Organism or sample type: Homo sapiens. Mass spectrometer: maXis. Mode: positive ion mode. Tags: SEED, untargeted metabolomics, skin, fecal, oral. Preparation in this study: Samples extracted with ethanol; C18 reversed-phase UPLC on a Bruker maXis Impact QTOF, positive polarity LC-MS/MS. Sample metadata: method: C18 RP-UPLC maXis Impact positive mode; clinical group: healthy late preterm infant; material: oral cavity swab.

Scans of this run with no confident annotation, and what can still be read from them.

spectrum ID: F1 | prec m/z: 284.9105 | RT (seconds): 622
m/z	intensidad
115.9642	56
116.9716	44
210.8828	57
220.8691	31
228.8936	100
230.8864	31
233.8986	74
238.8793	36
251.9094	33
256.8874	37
Reads as inorganic or metal-containing ion. Estimated probability 0.80.

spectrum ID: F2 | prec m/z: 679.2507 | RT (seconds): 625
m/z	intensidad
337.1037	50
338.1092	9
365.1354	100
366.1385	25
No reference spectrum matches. Ranked ion formulas (unconfirmed): C26H44N2NaO17+ 0.09.

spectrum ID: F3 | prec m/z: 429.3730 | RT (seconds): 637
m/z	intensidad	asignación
149.0950	7	C10H13O+
163.1125	14
164.0821	11	C10H12O2+•
165.0906	100	C10H13O2+
166.0934	9
177.0898	12	C11H13O2+
191.1068	11	C12H15O2+
205.1216	16	C13H17O2+
219.1365	7	C14H19O2+
429.3722	13	precursor
Ion C29H49O2+, likely [M+H]+ of C29H48O2; structure open. Estimated probability 0.74.
Structure candidates for C29H48O2 [M+H]+, most likely first: C=C(C)CCCC(C)CCCC(C)CCCC1(C)CCc2c(C)c(O)c(C)c(C)c2O1 0.30; C=C(C)C(CCC(C)CCCC(C)C)CCC1(C)CCc2c(C)c(O)c(C)c(C)c2O1 0.03; not listed 0.67

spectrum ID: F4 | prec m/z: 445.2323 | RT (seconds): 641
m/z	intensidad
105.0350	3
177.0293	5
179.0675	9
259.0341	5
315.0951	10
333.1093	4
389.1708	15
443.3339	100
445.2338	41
Best ion formula, uncertain: C20H39NaO7P+. Some main peaks are unassigned, so the spectrum may be mixed.

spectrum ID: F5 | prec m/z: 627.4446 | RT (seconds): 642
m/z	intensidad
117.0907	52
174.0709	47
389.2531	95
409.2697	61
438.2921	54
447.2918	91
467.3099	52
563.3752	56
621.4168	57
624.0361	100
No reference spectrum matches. Formula: undetermined. Fragments with one fitting formula: 117.0907 C6H13O2+.

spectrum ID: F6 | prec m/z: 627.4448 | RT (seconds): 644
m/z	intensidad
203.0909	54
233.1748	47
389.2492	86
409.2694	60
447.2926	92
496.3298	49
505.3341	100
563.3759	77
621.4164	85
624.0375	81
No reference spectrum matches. Formula: undetermined.

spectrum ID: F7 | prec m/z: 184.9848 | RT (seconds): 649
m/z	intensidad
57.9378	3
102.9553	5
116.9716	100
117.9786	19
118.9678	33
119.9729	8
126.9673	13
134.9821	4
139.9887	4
Reads as inorganic or metal-containing ion. Estimated probability 0.80.

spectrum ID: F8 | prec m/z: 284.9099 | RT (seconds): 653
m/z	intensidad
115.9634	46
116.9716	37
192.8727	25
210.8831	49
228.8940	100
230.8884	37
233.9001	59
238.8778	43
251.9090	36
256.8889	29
Reads as inorganic or metal-containing ion. Estimated probability 0.80.
